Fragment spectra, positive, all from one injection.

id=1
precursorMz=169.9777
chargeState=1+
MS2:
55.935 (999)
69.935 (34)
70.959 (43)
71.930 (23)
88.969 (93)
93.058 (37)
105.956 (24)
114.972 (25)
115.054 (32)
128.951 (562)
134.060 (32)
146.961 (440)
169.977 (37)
Reads as inorganic or metal-containing ion. tR 3.6 min. Energy setting: 60.

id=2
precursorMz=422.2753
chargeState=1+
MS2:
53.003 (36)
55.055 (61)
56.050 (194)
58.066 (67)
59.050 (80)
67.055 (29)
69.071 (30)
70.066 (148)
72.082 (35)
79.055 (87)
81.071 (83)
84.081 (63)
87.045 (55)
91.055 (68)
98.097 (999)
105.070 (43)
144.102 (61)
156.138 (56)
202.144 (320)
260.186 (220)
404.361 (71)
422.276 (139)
By mass alone: 98.097 C6H12N+, 91.055 C7H7+, 87.045 C4H7O2+, 84.081 C5H10N+, 81.071 C6H9+, 79.055 C6H7+, 70.066 C4H8N+, 58.066 C3H8N+, 55.055 C4H7+. tR 3.6 min. Energy setting: 60.

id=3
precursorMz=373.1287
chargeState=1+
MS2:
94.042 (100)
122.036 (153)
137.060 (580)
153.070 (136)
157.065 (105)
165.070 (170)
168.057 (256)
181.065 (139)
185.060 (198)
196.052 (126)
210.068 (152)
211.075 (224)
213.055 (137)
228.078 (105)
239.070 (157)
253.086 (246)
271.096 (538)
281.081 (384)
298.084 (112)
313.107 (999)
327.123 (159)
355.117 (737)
The ion is C20H21O7+. tR 3.6 min. Energy setting: 60.

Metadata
Acquired on: Thermo Q Exactive Orbitrap
Preparation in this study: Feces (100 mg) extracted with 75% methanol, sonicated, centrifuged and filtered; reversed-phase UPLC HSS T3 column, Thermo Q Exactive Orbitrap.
Run type: pooled QC
Sample: duration: 2 weeks; chromatography: Reversed phase; ACQUITY UPLC HSS T3 (100 x 2.1mm, 1.8um); material: Feces
Data set: Bashaga Mongolian medicine anti-liver based on ' intestinal flora-tryptophan metabolism-liver axis ' Study on the mechanism of fiber action
